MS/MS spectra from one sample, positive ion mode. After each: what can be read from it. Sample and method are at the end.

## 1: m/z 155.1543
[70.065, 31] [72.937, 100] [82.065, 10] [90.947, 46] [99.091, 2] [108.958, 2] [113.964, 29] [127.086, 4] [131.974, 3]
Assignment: Best ion formula, uncertain: C9H19N2+. Possibly formed in the source. Some main peaks are unassigned, so the spectrum may be mixed. Elutes at 148 s.

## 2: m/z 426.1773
[70.065, 13][C4H8N+] [84.080, 6][C5H10N+] [95.060, 100][C5H7N2+] [107.060, 9][C6H7N2+] [110.071, 39][C5H8N3+] [111.047, 5] [111.055, 31][C5H7N2O+] [120.082, 5] [124.087, 90][C6H10N3+] [134.071, 6][C7H8N3+] [134.097, 10][C9H12N+] [136.087, 90][C7H10N3+] [168.077, 5][C7H10N3O2+] [196.067, 5] [203.118, 15][C12H15N2O+] [231.114, 6] [244.146, 8] [260.140, 36][C14H18N3O2+ loss of C7H6N2O3] [272.140, 21][C15H18N3O2+ loss of C6H6N2O3] [273.121, 7] [354.193, 36] [364.177, 22][C20H22N5O2+ loss of CH2O3]
Assignment: Ion C21H24N5O5+, likely [M+H]+ of C21H23N5O5; structure open. Elutes at 150 s.

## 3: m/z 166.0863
[79.054, 5][C6H7+ loss of C3H5NO2] [81.045, 3] [91.055, 3] [92.058, 5] [93.070, 5][C7H9+ loss of C2H3NO2] [95.050, 8][C6H7O+ loss of C3H5NO] [96.053, 15] [103.055, 19][C8H7+ loss of CH5NO2] [107.050, 2] [107.061, 2] [114.972, 2] [120.053, 8] [120.081, 100][C8H10N+ phenylalanine immonium] [123.045, 3] [124.048, 9] [124.096, 3]
Assignment: Likely Phenylalanine, NC(Cc1ccccc1)C(=O)O (C9H11NO2, [M+H]+). A better scan would help confirm this. Elutes at 151 s.
Ranked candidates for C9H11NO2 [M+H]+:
- Phenylalanine, NC(Cc1ccccc1)C(=O)O, p=0.89
- something else, p=0.11

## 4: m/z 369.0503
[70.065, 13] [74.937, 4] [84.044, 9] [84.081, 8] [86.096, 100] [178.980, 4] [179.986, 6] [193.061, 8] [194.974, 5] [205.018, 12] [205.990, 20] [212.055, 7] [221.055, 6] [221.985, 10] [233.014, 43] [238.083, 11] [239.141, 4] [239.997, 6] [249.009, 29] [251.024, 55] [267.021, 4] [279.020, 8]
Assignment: Formula candidates: C13H13N4O7S+ (93% of fragment height). Top candidate: [M+H]+ of C13H12N4O7S. Assuming C13H13N4O7S+: fragments: 239.997 C9H6NO5S+, 221.055 C10H9N2O4+, 212.055 C9H10NO5+, 205.018 C8H5N4OS+, 193.061 C9H9N2O3+, 84.044 C4H6NO+, 70.065 C4H8N+. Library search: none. Elutes at 152 s.

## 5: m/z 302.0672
[70.065, 26][C4H8N+] [72.080, 8][C4H10N+] [84.080, 18][C5H10N+] [86.096, 11][C5H12N+] [102.092, 8][C5H12NO+ loss of C5H5NaO5S] [126.035, 7][C4H9NNaS+ loss of C6H8O6] [126.091, 9][C7H12NO+ loss of C3H5NaO5S] [134.097, 6][C9H12N+ loss of CH5NaO6S] [153.016, 26][C5H6NaO4+ loss of C5H11NO2S] [171.027, 100][C5H8NaO5+ loss of C5H9NOS] [172.040, 79][C5H11NNaO2S+ loss of C5H6O4] [256.062, 22] [302.068, 51][C10H17NNaO6S+ precursor]
Assignment: Best ion formula, uncertain: C10H17NNaO6S+. Elutes at 153 s.

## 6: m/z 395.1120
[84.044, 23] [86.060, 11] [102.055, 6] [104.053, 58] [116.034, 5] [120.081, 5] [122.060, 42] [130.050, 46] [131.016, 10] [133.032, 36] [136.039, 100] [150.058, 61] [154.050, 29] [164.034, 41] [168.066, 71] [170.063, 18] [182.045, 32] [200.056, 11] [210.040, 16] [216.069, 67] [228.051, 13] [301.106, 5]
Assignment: Formula candidates: C14H23N2O9S+ (100% of fragment height). Top candidate: [M+H]+ of C14H22N2O9S. Assuming C14H23N2O9S+: peaks explained: 228.051 C9H10NO6+, 216.069 C9H14NO3S+, 210.040 C9H8NO5+, 200.056 C8H10NO5+, 182.045 C8H8NO4+, 170.063 C8H12NOS+, 168.066 C8H10NO3+, 164.034 C8H6NO3+, 154.050 C7H8NO3+, 150.058 C5H12NO2S+, 136.039 C7H6NO2+, 133.032 C5H9O2S+, 131.016 C5H7O2S+, 130.050 C5H8NO3+, 122.060 C7H8NO+, 120.081 C8H10N+, 116.034 C4H6NO3+, 104.053 C4H10NS+, 102.055 C4H8NO2+, 86.060 C4H8NO+, 84.044 C4H6NO+. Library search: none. Elutes at 153 s.

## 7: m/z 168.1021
[67.054, 3] [67.935, 8] [68.049, 3] [80.049, 4] [80.945, 11] [81.044, 13] [94.065, 10][C6H8N+ loss of C3H6O2] [95.060, 3] [96.044, 3] [98.096, 14][C6H12N+ loss of C3H2O2] [98.955, 13] [109.052, 3] [116.966, 22] [122.060, 19][C7H8NO+ loss of C2H6O] [122.070, 3] [122.096, 8][C8H12N+ loss of CH2O2] [139.982, 6] [140.034, 3] [140.107, 3] [150.055, 5] [150.091, 100][C9H12NO+ loss of H2O] [168.103, 8][C9H14NO2+ precursor]
Assignment: Best ion formula, uncertain: C9H14NO2+. This ion alone may not settle the call. Elutes at 154 s.

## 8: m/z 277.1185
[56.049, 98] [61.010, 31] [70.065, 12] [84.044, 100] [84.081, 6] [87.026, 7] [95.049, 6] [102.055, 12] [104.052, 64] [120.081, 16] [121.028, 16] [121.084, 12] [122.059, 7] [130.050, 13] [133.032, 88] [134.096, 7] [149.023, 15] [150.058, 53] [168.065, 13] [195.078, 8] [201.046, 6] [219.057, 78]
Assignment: Best ion formula, uncertain: C14H17N2O4+. A better scan would help confirm this. Some main peaks are unassigned, so the spectrum may be mixed. Elutes at 155 s.

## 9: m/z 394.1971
[70.065, 10][C4H8N+] [72.080, 2] [88.039, 20][C3H6NO2+] [88.075, 3] [102.055, 4][C4H8NO2+] [105.070, 2] [116.034, 4] [120.081, 29][C8H10N+] [129.070, 6][C10H9+] [134.081, 5][C5H12NO3+] [134.096, 12][C9H12N+] [144.082, 2] [146.096, 100][C10H12N+] [175.108, 3] [178.087, 2] [190.086, 9][C11H12NO2+] [249.124, 7] [261.124, 27][C14H17N2O3+ loss of C5H11NO3] [394.199, 3][C19H28N3O6+ precursor]
Assignment: Best ion formula, uncertain: C19H28N3O6+. Elutes at 156 s.

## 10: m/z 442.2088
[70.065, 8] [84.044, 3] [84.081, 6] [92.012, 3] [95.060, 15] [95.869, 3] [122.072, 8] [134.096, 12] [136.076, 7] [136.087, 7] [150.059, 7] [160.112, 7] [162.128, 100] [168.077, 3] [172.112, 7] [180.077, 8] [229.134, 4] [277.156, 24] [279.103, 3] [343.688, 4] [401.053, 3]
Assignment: Low-mass fragments fit 172.112 C12H14N+, 162.128 C11H16N+, 160.112 C11H14N+, 136.076 C8H10NO+, 134.096 C9H12N+, 95.060 C5H7N2+, 84.081 C5H10N+, 70.065 C4H8N+. Formula: undetermined. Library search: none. Elutes at 158 s.

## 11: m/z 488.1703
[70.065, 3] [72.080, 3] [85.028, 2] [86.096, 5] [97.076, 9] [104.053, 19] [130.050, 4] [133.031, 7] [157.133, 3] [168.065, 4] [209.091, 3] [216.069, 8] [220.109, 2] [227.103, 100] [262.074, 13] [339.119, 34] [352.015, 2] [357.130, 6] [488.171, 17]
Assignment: Low-mass fragments fit 97.076 C5H9N2+, 86.096 C5H12N+. Formula candidates: C20H30N3O9S+ (89% of fragment height). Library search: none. Elutes at 160 s.

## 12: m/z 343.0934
[70.065, 31][C4H8N+] [81.034, 3] [84.080, 9][C5H10N+] [86.096, 6][C5H12N+] [114.055, 3] [116.070, 4] [134.096, 4] [152.032, 3] [153.035, 3] [172.040, 11][C5H11NNaO2S+ loss of C7H9NO4] [173.043, 8][C7H9O5+ loss of C5H11N2NaOS] [194.042, 18][C7H9NNaO4+ loss of C5H11NO2S] [195.046, 17][C8H12NaO2S+ loss of C4H8N2O4] [195.064, 5][C10H11O4+ loss of C2H9N2NaO2S] [212.053, 85][C7H11NNaO5+ loss of C5H9NOS] [213.056, 100] [239.053, 4] [271.935, 3] [276.914, 3]
Assignment: Ion C12H20N2NaO6S+, likely [M+Na]+ of C12H20N2O6S; structure open. A better scan would help confirm this. Elutes at 160 s.
Ranked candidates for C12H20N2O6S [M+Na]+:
- CSCCC(NC(=O)CCC(NC(C)=O)C(=O)O)C(=O)O (in silico), p=0.16
- something else, p=0.84

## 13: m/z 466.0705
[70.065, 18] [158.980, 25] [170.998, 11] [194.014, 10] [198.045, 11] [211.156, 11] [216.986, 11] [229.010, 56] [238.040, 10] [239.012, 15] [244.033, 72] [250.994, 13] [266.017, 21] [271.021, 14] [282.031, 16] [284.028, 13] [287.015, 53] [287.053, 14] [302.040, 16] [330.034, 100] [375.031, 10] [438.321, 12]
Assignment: Formula candidates: C22H16N3O7S+ (89% of fragment height). Top candidate: [M+H]+ of C22H15N3O7S. Assuming C22H16N3O7S+: assigned ions: 375.031 C21H11O5S+, 302.040 C13H8N3O6+, 287.053 C19H11OS+. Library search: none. Elutes at 161 s.

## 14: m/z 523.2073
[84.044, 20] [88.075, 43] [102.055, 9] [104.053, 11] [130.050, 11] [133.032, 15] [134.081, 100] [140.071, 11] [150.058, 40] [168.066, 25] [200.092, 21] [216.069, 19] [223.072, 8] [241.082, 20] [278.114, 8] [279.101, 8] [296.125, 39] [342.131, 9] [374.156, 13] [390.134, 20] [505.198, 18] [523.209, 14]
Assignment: Low-mass fragments fit 168.066 C8H10NO3+, 140.071 C7H10NO2+, 134.081 C5H12NO3+, 130.050 C5H8NO3+, 102.055 C4H8NO2+, 88.075 C4H10NO+, 84.044 C4H6NO+. Formula candidates: C20H35N4O10S+ (95% of fragment height). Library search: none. Elutes at 162 s.

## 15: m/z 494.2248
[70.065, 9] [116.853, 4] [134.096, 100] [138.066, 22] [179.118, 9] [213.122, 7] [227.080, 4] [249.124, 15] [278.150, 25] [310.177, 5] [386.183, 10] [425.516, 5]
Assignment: Low-mass fragments fit 138.066 C6H8N3O+, 134.096 C9H12N+, 70.065 C4H8N+. Formula: undetermined. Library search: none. Elutes at 162 s.

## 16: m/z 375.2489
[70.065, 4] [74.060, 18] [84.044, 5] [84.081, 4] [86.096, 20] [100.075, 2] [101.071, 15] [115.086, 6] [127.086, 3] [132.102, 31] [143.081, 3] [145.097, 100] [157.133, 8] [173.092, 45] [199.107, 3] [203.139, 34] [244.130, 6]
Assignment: Formula candidates: C18H35N2O6+ (100% of fragment height). Top candidate: [M+H]+ of C18H34N2O6. Assuming C18H35N2O6+: main product ions: 203.139 C9H19N2O3+, 173.092 C7H13N2O3+, 157.133 C8H17N2O+, 145.097 C6H13N2O2+, 132.102 C6H14NO2+, 115.086 C5H11N2O+, 101.071 C4H9N2O+, 86.096 C5H12N+, 84.044 C4H6NO+, 74.060 C3H8NO+. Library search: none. Elutes at 162 s.

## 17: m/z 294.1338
[67.054, 9][C5H7+] [83.049, 10][C5H7O+] [84.081, 13][C5H10N+] [91.054, 11][C7H7+] [103.054, 17][C8H7+ loss of C7H13NO5] [105.070, 10][C8H9+ loss of C7H11NO5] [111.044, 11][C6H7O2+ loss of C9H13NO3] [119.073, 58][C8H9N+•] [120.081, 100][C8H10N+ loss of C7H10O5] [127.063, 22] [128.071, 11][C6H10NO2+ loss of C9H10O3] [131.050, 9][C9H7O+ loss of C6H13NO4] [149.108, 48] [166.087, 11] [170.097, 33][C12H12N+ loss of C3H8O5] [184.113, 10] [202.123, 9] [212.108, 9][C14H14NO+ loss of CH6O4] [230.119, 26] [248.129, 61] [276.127, 6] [294.136, 7][C15H20NO5+ precursor]
Assignment: Ion C15H20NO5+, likely [M+H]+ of C15H19NO5; structure open. Likely class: Carboxylic acids and derivatives. Elutes at 163 s.

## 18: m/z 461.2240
[70.065, 7][C4H8N+] [72.081, 77][C4H10N+] [81.034, 21][C5H5O+] [84.045, 13][C4H6NO+] [84.081, 7][C5H10N+] [86.097, 73][C5H12N+] [102.055, 15][C4H8NO2+] [120.066, 13][C4H10NO3+] [120.081, 19][C8H10N+] [132.103, 8][C6H14NO2+] [173.093, 14] [183.113, 12][C9H15N2O2+] [197.129, 11][C10H17N2O2+] [200.139, 7][C9H18N3O2+] [201.089, 14][C11H11N3O+•] [201.124, 31] [201.143, 9] [215.141, 73][C13H17N3+•] [217.084, 19][C11H11N3O2+•] [219.136, 47][C12H17N3O+•] [243.136, 100][C14H17N3O+•] [243.160, 8]
Assignment: Ion C19H33N4O9+, likely [M+H]+ of C19H32N4O9; structure open. Likely class: Polypeptides. A better scan would help confirm this. Elutes at 163 s.

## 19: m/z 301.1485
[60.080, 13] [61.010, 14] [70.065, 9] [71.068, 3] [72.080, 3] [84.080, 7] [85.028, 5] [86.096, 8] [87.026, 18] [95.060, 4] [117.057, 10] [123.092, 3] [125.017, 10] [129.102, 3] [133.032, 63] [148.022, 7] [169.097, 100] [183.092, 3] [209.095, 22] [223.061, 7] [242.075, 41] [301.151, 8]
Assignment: Mass differences fit C3H9N to 242.075. Low-mass fragments fit 86.096 C5H12N+, 84.080 C5H10N+, 70.065 C4H8N+, 60.080 C3H10N+. Formula: undetermined. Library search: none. Elutes at 164 s.

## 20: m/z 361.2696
[67.054, 9][C5H7+] [70.065, 74][C4H8N+] [71.049, 26][C4H7O+] [74.023, 15][C2H4NO2+] [81.070, 9][C6H9+] [84.044, 6][C4H6NO+] [84.081, 8][C5H10N+] [85.064, 6][C5H9O+] [86.060, 6][C4H8NO+] [88.075, 11][C4H10NO+] [104.053, 9] [109.101, 7][C8H13+] [114.055, 6][C5H8NO2+] [116.070, 100][C5H10NO2+] [122.060, 10][C7H8NO+] [133.101, 9][C10H13+] [138.055, 15][C7H8NO2+] [158.081, 43][C7H12NO3+] [168.066, 19][C8H10NO3+ loss of C10H27NO2] [216.069, 6] [302.197, 19] [361.270, 50][C18H37N2O5+ precursor]
Assignment: Best ion formula, uncertain: C18H37N2O5+. Elutes at 165 s.

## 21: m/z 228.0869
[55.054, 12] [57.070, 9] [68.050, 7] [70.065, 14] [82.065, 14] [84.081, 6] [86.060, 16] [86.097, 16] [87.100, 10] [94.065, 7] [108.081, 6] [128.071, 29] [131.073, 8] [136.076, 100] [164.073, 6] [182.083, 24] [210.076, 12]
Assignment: The ion is C10H14NO5+. Elutes at 165 s.

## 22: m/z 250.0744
[55.018, 9][C3H3O+ loss of C6H13NO4S] [56.050, 100][C3H6N+ loss of C6H10O5S] [61.011, 50][C2H5S+ loss of C7H11NO5] [70.065, 7][C4H8N+ loss of C5H8O5S] [73.029, 12][C3H5O2+ loss of C6H11NO3S] [87.026, 6][C4H7S+ loss of C5H9NO5] [101.024, 30][C4H5O3+ loss of C5H11NO2S] [102.055, 4][C4H8NO2+ loss of C5H8O3S] [104.053, 39][C4H10NS+ loss of C5H6O5] [110.060, 5][C6H8NO+ loss of C3H8O4S] [133.033, 19] [134.097, 4] [138.056, 11] [150.059, 8][C5H12NO2S+ loss of C4H4O3] [159.827, 2] [184.061, 10] [202.071, 3]
Assignment: Likely N-succinyl methionine, CSCCC(NC(=O)CCC(=O)O)C(=O)O (C9H15NO5S, [M+H]+). Likely class: Carboxylic acids and derivatives. Elutes at 166 s.
Ranked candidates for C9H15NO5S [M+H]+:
- N-succinyl methionine, CSCCC(NC(=O)CCC(=O)O)C(=O)O, p=0.74
- something else, p=0.26

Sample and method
Species: Amycolatopsis japonicum
MS platform: Orbitrap ID-X
Preparation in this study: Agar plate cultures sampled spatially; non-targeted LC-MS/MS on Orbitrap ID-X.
Setting: agar plate
Genotype: EDDS gene deletion mutant
Title: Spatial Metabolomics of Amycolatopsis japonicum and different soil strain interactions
